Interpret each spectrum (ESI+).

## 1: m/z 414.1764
strong (>30%): 315.086 [C17H15O6+] 333.097 [C17H17O7+] 351.108 [C17H19O8+] 361.092 379.101 397.111
medium (5-30%): 241.087 245.080 259.097 271.095 287.092 [C16H15O5+] 287.129 [C17H19O4+] 289.107 [C16H17O5+] 297.076 [C17H13O5+] 297.112 [C18H17O4+] 305.102 [C16H17O6+] 315.123 [C18H19O5+] 333.135 343.081 343.119 [C19H19O6+] 361.130 379.140 [C19H23O8+]
Identity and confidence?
Ion C19H28NO9+, likely [M+NH4]+ of C19H24O9; structure open. Confidence 0.94. It comes off at 0.8 min.

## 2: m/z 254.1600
strong (>30%): 97.028 [C5H5O2+] 99.044 [C5H7O2+] 127.039 [C6H7O3+] 141.055 [C7H9O3+] 159.065 [C7H11O4+] 169.050 187.060 194.116 223.108 236.126
medium (5-30%): 81.034 [C5H5O+] 85.029 [C4H5O2+] 87.044 [C4H7O2+] 109.029 [C6H5O2+] 145.050 201.076 205.071 208.131 219.086 236.092 236.166 237.123
Identity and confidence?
Best ion formula, uncertain: C10H24NO6+. The call may need more than this one scan. Confidence 0.72. It comes off at 1.0 min.
Ranked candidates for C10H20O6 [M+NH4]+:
- 2-[2-(2-methoxyethoxy)ethoxy]ethyl 2-methoxyacetate, COCCOCCOCCOC(=O)COC, p=10%
- methyl 2-[2-[2-(2-methoxyethoxy)ethoxy]ethoxy]acetate, COCCOCCOCCOCC(=O)OC, p=8%
- COCCOCCOCCOC(=O)C(C)O (in silico), p=8%
- other, p=74%

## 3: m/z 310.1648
strong (>30%): 310.165 [precursor]
medium (5-30%): 293.114
weak (<5%): 85.029 [C4H5O2+] 87.044 [C4H7O2+] 88.112 [C5H14N+] 99.044 [C5H7O2+] 111.045 [C6H7O2+] 113.023 [C5H5O3+] 113.060 [C6H9O2+] 127.039 [C6H7O3+] 129.055 [C6H9O3+] 155.034 [C7H7O4+] 169.050 [C8H9O4+] 183.065 [C9H11O4+] 215.055 225.039 229.071 265.118 275.103 278.124 292.082 292.122
Best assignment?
Best ion formula, uncertain: C16H24NO5+. Another ion of the same compound would help confirm this. Confidence 0.90. It comes off at 1.1 min.

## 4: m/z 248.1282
strong (>30%): 248.128 [precursor]
weak (<5%): 83.050 [C5H7O+] 84.045 [C4H6NO+] 95.049 [C6H7O+] 111.044 [C6H7O2+] 114.055 [C5H8NO2+] 126.055 [C6H8NO2+] 128.071 [C6H10NO2+] 139.076 [C8H11O2+] 141.055 [C7H9O3+] 151.074 152.071 [C8H10NO2+] 156.065 [C7H10NO3+] 170.081 [C8H12NO3+] 188.091 198.076 202.086 [C12H12NO2+] 202.123 [C13H16NO+] 206.066 230.084 230.101 230.121
What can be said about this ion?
Best ion formula, uncertain: C14H18NO3+. Confidence 0.84. It comes off at 1.0 min.

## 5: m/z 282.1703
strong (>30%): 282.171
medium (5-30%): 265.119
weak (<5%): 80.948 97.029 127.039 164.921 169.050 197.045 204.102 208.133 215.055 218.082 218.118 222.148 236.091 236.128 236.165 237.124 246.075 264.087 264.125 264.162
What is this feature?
Best ion formula, uncertain: C15H24NO4+. It comes off at 0.7 min.

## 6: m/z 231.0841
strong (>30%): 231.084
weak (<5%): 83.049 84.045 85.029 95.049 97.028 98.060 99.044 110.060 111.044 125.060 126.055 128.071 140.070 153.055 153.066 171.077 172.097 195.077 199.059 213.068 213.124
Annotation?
Precursor loses CH4O to 199.059. Low-mass fragments fit 171.077 C7H11N2O3+, 153.066 C7H9N2O2+, 140.070 C7H10NO2+, 128.071 C6H10NO2+, 126.055 C6H8NO2+, 110.060 C6H8NO+, 98.060 C5H8NO+, 95.049 C6H7O+, 84.045 C4H6NO+. It comes off at 1.0 min.

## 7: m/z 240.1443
strong (>30%): 85.029 [C4H5O2+] 87.044 [C4H7O2+] 111.044 [C6H7O2+] 127.039 [C6H7O3+] 155.034 164.071 173.044 187.060 205.071
medium (5-30%): 89.060 [C4H9O2+] 95.049 [C6H7O+] 97.028 [C5H5O2+] 99.044 [C5H7O2+] 109.028 [C6H5O2+] 113.024 [C5H5O3+] 125.060 [C7H9O2+] 145.049 [C6H9O4+] 169.050 181.097 182.081 195.125 222.149
Annotation?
Best ion formula, uncertain: C9H22NO6+. The call may need more than this one scan. Confidence 0.80. It comes off at 0.8 min.

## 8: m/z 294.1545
strong (>30%): 83.049 [C5H7O+] 84.081 [C5H10N+] 85.029 [C4H5O2+] 111.044 [C6H7O2+] 134.081 [C5H12NO3+] 138.055 [C7H8NO2+] 221.117 244.118 [C11H18NO5+] 262.129 [C11H20NO6+]
medium (5-30%): 110.060 [C6H8NO+] 125.060 [C7H9O2+] 126.055 [C6H8NO2+] 128.071 [C6H10NO2+] 129.055 [C6H9O3+] 144.066 [C6H10NO3+] 146.082 [C6H12NO3+] 184.098 [C9H14NO3+] 194.118 [C11H16NO2+] 203.107 226.108 [C11H16NO4+] 276.125 277.119
What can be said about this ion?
Ion C12H24NO7+, likely [M+H]+ of C12H23NO7; structure open. Confidence 0.74. It comes off at 1.1 min.

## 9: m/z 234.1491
strong (>30%): 234.149 [precursor]
weak (<5%): 83.049 [C5H7O+] 97.065 [C6H9O+] 98.060 [C5H8NO+] 99.044 [C5H7O2+] 100.076 [C5H10NO+] 111.044 [C6H7O2+] 114.091 [C6H12NO+] 125.060 [C7H9O2+] 128.071 [C6H10NO2+] 142.050 142.087 [C7H12NO2+] 155.071 156.066 173.081 184.097 188.107 [C12H14NO+] 199.097 202.107 216.104 216.141 217.108
What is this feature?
Best ion formula, uncertain: C14H20NO2+. Confidence 0.58. It comes off at 0.7 min.

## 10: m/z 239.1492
strong (>30%): 89.060 [C4H9O2+ from *CCOCCO] 133.086 [C6H13O3+ from *CCOCCOCCO]
medium (5-30%): 221.129
weak (<5%): 87.044 107.071 111.044 129.055 136.076 137.060 139.039 141.017 151.097 177.113 179.082 180.894 193.098 194.082 195.124 221.094 222.058 222.077 222.113
Identity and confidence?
Likely pentaethylene glycol, OCCOCCOCCOCCOCCO (C10H22O6, [M+H]+). Confidence 0.83. It comes off at 0.7 min.
Ranked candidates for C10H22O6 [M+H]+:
- pentaethylene glycol, OCCOCCOCCOCCOCCO, p=83%
- other, p=17%

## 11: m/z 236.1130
strong (>30%): 84.045 [C4H6NO+] 126.055 [C6H8NO2+] 138.055 [C7H8NO2+] 144.066 [C6H10NO3+] 204.087 [C8H14NO5+]
medium (5-30%): 96.045 [C5H6NO+] 97.029 [C5H5O2+] 98.060 [C5H8NO+] 99.044 [C5H7O2+] 111.044 [C6H7O2+] 116.071 [C5H10NO2+] 118.050 [C4H8NO3+] 127.039 [C6H7O3+] 140.071 [C7H10NO2+] 141.055 [C7H9O3+] 158.081 [C7H12NO3+] 168.066 [C8H10NO3+] 176.092 [C7H14NO4+] 182.081 [C9H12NO3+] 186.076 [C8H12NO4+] 200.092 [C9H14NO4+] 218.102 [C9H16NO5+]
Which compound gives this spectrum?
[M+H]+ of C9H17NO6; probably Methyl 2-acetamido-2-deoxy-glucopyranoside, COC1OC(CO)C(O)C(O)C1NC(C)=O or a near isomer. Confidence 0.77. It comes off at 0.9 min.

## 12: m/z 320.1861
strong (>30%): 320.186 [precursor]
weak (<5%): 111.044 [C6H7O2+] 176.144 [C12H18N+] 179.070 [C10H11O3+] 206.051 207.065 [C11H11O4+] 220.134 [C13H18NO2+] 230.154 [C15H20NO+] 246.149 [C15H20NO2+] 258.149 [C16H20NO2+] 260.165 [C16H22NO2+] 267.086 274.180 [C17H24NO2+] 276.163 276.194 285.096 288.107 302.103 302.141 302.176 [C18H24NO3+] 303.101 303.134
Identity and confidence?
Best ion formula, uncertain: C18H26NO4+. Confidence 0.85. It comes off at 0.7 min.

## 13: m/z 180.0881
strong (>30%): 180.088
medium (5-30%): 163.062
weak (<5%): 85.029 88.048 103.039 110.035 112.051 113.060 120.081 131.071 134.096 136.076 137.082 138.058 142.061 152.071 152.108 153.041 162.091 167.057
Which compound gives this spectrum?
Ion C7H10N5O+, likely [M+H]+ of C7H9N5O; structure open. It comes off at 1.0 min.

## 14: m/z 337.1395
strong (>30%): 337.141 [precursor]
medium (5-30%): 142.938 217.069 274.108 [C15H16NO4+] 275.139 [C15H19N2O3+] 277.119 [C14H17N2O4+] 291.096 291.133 [C15H19N2O4+] 292.120 305.109 319.092 319.129 [C16H19N2O5+] 320.119
weak (<5%): 110.060 [C6H8NO+] 138.055 [C7H8NO2+] 150.055 [C8H8NO2+] 152.071 [C8H10NO2+] 259.108 [C14H15N2O3+] 273.122 [C12H19NO6+•] 293.151 301.117 302.103 [C16H16NO5+]
Identity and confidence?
Ion C16H21N2O6+, likely [M+H]+ of C16H20N2O6; structure open. Confidence 0.77. It comes off at 0.8 min.

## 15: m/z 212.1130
strong (>30%): 85.029 [C4H5O2+] 91.039 [C3H7O3+] 97.029 [C5H5O2+] 127.039 [C6H7O3+] 145.050 [C6H9O4+] 163.060 [C6H11O5+]
medium (5-30%): 87.044 [C4H7O2+] 89.060 [C4H9O2+] 99.044 [C5H7O2+] 159.065 [C7H11O4+]
weak (<5%): 81.034 103.039 109.029 115.039 117.055 141.055 141.139 166.086 177.076 [C7H13O5+] 180.086 194.081 195.123
Identity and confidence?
Tentatively Methyl beta-galactoside, COC1OC(CO)C(O)C(O)C1O or a related isomer (C7H14O6, [M+NH4]+). Confidence 0.51. It comes off at 0.8 min.
Ranked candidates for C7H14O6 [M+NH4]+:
- Methyl beta-galactoside, COC1OC(CO)C(O)C(O)C1O, p=51%
- 1-(5-hydroxy-4-methoxy-1,3-dioxan-2-yl)ethane-1,2-diol, COC1OC(C(O)CO)OCC1O, p=11%
- other, p=38%

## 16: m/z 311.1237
strong (>30%): 293.113 [C14H17N2O5+] 311.125 [precursor]
medium (5-30%): 138.055 [C7H8NO2+] 209.117 [C12H17O3+] 237.113 [C13H17O4+] 247.109 248.092 [C13H14NO4+] 249.124 [C13H17N2O3+] 251.103 [C12H15N2O4+] 265.119 [C13H17N2O4+] 266.103 [C13H16NO5+] 275.103 [C14H15N2O4+] 276.088 293.077 293.149 294.099 294.141
weak (<5%): 83.049 [C5H7O+] 111.044 [C6H7O2+] 204.102 [C12H14NO2+] 221.129 [C12H17N2O2+] 265.156
What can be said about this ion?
Ion C14H19N2O6+, likely [M+H]+ of C14H18N2O6; structure open. Confidence 0.85. It comes off at 1.1 min.

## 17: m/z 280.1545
strong (>30%): 280.155 [precursor]
medium (5-30%): 248.113
weak (<5%): 83.049 [C5H7O+] 85.029 [C4H5O2+] 111.044 [C6H7O2+] 115.087 118.050 [C4H8NO3+] 126.055 [C6H8NO2+] 127.039 [C6H7O3+] 139.039 [C7H7O3+] 141.055 [C7H9O3+] 170.081 [C8H12NO3+] 194.103 212.091 [C10H14NO4+] 230.102 234.113 [C13H16NO3+] 234.149 [C14H20NO2+] 235.108 262.104 262.147 263.104 263.138
What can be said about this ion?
Best ion formula, uncertain: C15H22NO4+. Confidence 0.52. It comes off at 1.0 min.

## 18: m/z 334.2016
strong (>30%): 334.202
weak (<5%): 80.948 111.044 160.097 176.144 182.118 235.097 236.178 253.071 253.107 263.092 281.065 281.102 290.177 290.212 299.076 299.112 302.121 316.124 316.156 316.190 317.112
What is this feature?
Best ion formula, uncertain: C19H28NO4+. It comes off at 0.7 min.

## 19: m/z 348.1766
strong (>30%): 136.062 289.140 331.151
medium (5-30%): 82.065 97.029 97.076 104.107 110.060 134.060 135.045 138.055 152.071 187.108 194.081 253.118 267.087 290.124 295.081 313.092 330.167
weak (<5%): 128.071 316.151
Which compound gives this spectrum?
Precursor loses NH3 to 331.151. Low-mass fragments fit 152.071 C8H10NO2+, 138.055 C7H8NO2+, 136.062 C5H6N5+, 110.060 C6H8NO+, 104.107 C5H14NO+, 97.076 C5H9N2+, 97.029 C5H5O2+, 82.065 C5H8N+. It comes off at 0.9 min.

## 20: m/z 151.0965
strong (>30%): 89.060 [C4H9O2+ from *CCOCCO] 128.019
medium (5-30%): 82.014 100.024 105.003 110.009
weak (<5%): 86.993 87.044 91.054 95.086 105.070 107.070 107.086 109.065 109.076 118.035 123.081 133.086 146.030 151.097 [precursor]
What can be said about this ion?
Likely Triethylene glycol, OCCOCCOCCO (C6H14O4, [M+H]+). Confidence 0.80. It comes off at 1.1 min.
Ranked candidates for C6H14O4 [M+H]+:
- Triethylene glycol, OCCOCCOCCO, p=80%
- other, p=20%

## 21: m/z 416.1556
strong (>30%): 317.102 [C17H17O6+] 335.076 [C16H15O8+] 335.113 [C17H19O7+] 345.097 [C18H17O7+] 353.124 [C17H21O8+] 363.108 [C18H19O8+] 381.081 381.122 399.136
medium (5-30%): 85.029 [C4H5O2+] 229.086 245.117 [C15H17O3+] 271.096 [C16H15O4+] 273.113 [C16H17O4+] 275.092 [C15H15O5+] 289.071 [C15H13O6+] 289.107 [C16H17O5+] 299.091 [C17H15O5+] 317.065 [C16H13O7+] 353.084 363.070 399.089
Best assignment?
Ion C18H26NO10+, likely [M+NH4]+ of C18H22O10; structure open. Confidence 0.97. It comes off at 0.8 min.

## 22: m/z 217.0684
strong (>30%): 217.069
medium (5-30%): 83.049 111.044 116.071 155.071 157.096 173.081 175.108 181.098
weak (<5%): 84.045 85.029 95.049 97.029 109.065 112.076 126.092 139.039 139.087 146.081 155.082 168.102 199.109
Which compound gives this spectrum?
Best ion formula, uncertain: C7H14NaO6+. This scan alone may not settle the call. It comes off at 0.9 min.

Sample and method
Source given for the study: Ocean Environmental Samples
MS platform: Q Exactive
Sample: method: Q Exactive
Dataset: 220420 EcoHABMBARI0421 EnvMetabOrbi
Keywords: Ocean
Accession: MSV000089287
